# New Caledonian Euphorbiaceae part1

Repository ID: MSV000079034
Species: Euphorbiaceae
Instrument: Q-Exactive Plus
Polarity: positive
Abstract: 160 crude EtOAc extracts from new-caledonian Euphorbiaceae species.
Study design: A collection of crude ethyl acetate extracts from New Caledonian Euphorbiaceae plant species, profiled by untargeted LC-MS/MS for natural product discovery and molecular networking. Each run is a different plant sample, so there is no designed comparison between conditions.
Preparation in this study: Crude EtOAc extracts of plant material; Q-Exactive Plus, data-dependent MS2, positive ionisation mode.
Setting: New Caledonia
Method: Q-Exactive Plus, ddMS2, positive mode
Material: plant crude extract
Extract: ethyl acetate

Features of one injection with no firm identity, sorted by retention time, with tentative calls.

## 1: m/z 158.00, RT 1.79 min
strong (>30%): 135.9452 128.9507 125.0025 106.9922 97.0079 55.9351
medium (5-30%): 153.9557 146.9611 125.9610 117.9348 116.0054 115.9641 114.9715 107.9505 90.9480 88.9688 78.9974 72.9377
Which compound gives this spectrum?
Likely inorganic or metal-containing ion. Confidence 0.80.

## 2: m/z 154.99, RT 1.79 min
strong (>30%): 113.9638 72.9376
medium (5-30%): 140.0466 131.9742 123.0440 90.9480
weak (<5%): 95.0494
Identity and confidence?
Likely inorganic or metal-containing ion. Confidence 0.80.

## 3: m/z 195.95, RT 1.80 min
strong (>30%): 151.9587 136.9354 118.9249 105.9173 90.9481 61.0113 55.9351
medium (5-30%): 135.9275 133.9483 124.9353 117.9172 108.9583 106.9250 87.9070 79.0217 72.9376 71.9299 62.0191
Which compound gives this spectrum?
Likely inorganic or metal-containing ion. Confidence 0.80.

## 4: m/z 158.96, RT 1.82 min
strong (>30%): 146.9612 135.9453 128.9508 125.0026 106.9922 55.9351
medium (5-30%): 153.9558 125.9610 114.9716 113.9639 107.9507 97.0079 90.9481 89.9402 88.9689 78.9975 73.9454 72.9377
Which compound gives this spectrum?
Likely inorganic or metal-containing ion. Confidence 0.80.

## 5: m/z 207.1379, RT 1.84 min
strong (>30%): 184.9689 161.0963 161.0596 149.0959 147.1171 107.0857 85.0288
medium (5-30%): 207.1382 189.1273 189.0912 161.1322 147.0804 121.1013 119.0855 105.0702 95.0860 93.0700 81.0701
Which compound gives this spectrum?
By mass alone: 161.1322 C12H17+, 119.0855 C9H11+, 107.0857 C8H11+, 105.0702 C8H9+, 95.0860 C7H11+, 93.0700 C7H9+, 85.0288 C4H5O2+, 81.0701 C6H9+.

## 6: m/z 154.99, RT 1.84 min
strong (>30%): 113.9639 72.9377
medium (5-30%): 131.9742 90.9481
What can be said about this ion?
Likely inorganic or metal-containing ion. Confidence 0.80.

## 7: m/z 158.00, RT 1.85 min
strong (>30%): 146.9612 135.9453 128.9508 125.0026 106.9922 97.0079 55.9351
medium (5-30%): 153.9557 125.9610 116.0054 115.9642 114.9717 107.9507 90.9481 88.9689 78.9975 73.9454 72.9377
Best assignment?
Likely inorganic or metal-containing ion. Confidence 0.80.

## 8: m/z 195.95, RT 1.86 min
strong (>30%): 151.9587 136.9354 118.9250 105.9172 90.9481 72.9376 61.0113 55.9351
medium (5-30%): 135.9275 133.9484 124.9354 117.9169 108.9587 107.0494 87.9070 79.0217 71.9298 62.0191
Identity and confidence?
Likely inorganic or metal-containing ion. Confidence 0.80.

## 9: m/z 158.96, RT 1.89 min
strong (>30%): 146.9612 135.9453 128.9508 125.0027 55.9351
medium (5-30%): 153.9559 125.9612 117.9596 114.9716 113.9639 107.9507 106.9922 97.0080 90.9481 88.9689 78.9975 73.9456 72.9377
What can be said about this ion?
Likely inorganic or metal-containing ion. Confidence 0.80.

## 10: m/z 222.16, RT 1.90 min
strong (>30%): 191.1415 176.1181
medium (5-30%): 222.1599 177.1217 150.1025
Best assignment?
By mass alone: 150.1025 C8H12N3+.

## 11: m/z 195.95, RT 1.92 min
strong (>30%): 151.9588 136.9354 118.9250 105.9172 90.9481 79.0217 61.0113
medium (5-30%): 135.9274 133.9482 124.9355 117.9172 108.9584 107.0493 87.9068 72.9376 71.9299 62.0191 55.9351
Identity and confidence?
Likely inorganic or metal-containing ion. Confidence 0.80.

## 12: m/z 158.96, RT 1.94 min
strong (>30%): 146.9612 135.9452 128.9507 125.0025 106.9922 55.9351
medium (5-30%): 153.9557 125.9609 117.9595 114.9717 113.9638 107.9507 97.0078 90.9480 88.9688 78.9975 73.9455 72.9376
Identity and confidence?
Likely inorganic or metal-containing ion. Confidence 0.80.

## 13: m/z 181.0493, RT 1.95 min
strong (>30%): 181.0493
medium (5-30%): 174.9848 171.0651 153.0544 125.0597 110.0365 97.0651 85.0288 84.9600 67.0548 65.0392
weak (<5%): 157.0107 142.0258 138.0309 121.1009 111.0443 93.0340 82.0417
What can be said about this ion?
By mass alone: 153.0544 C8H9O3+, 125.0597 C7H9O2+, 111.0443 C6H7O2+, 97.0651 C6H9O+, 93.0340 C6H5O+, 85.0288 C4H5O2+, 67.0548 C5H7+, 65.0392 C5H5+.

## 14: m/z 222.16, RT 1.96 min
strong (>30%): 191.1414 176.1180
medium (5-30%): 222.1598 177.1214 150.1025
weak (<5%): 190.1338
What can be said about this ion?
By mass alone: 150.1025 C8H12N3+.

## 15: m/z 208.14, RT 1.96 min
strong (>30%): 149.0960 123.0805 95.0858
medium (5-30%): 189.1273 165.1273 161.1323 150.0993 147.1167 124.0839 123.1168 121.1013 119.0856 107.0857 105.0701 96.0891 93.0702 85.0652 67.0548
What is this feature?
No annotation.

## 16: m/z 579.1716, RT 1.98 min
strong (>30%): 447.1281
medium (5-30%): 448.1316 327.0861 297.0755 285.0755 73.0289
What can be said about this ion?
By mass alone: 73.0289 C3H5O2+.

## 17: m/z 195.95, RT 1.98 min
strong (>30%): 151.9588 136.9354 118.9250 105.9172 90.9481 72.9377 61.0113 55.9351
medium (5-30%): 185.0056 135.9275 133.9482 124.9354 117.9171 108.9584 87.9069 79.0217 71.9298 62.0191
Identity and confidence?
Likely inorganic or metal-containing ion. Confidence 0.80.

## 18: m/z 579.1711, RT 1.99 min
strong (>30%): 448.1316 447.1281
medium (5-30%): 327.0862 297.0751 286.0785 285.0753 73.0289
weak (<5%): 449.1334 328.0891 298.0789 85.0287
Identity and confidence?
By mass alone: 73.0289 C3H5O2+.

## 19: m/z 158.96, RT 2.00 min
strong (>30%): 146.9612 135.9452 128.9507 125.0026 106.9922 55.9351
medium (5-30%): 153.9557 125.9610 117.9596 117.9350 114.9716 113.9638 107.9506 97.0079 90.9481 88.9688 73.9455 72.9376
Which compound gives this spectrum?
Likely inorganic or metal-containing ion. Confidence 0.80.

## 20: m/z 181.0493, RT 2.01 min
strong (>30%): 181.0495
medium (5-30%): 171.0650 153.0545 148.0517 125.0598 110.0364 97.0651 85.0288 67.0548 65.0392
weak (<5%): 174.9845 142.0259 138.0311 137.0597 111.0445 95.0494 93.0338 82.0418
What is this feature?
By mass alone: 153.0545 C8H9O3+, 125.0598 C7H9O2+, 111.0445 C6H7O2+, 97.0651 C6H9O+, 95.0494 C6H7O+, 93.0338 C6H5O+, 85.0288 C4H5O2+, 67.0548 C5H7+, 65.0392 C5H5+.

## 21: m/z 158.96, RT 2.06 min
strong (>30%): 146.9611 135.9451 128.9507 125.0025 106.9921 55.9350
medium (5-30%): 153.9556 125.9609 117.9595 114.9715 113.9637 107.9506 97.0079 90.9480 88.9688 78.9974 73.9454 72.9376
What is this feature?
Likely inorganic or metal-containing ion. Confidence 0.80.

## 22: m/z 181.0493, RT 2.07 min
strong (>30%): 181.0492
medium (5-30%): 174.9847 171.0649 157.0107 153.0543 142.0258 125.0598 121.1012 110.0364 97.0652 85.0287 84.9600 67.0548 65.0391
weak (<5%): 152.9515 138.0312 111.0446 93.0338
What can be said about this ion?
By mass alone: 125.0598 C7H9O2+, 111.0446 C6H7O2+, 97.0652 C6H9O+, 93.0338 C6H5O+, 85.0287 C4H5O2+, 67.0548 C5H7+, 65.0391 C5H5+.

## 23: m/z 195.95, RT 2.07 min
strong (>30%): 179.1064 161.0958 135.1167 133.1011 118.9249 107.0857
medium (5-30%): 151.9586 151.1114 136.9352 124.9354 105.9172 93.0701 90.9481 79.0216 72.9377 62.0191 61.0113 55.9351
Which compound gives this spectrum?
Likely iron adduct ion: FeC4H4N4S+. A better scan would help confirm this. Confidence 0.95.

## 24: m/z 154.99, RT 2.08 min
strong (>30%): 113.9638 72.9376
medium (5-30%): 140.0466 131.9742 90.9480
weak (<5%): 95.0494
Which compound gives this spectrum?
Likely inorganic or metal-containing ion. Confidence 0.80.

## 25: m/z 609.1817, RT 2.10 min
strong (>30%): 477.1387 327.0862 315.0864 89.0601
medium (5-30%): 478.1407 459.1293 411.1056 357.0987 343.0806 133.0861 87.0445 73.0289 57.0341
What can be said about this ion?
By mass alone: 89.0601 C4H9O2+, 87.0445 C4H7O2+, 73.0289 C3H5O2+, 57.0341 C3H5O+.
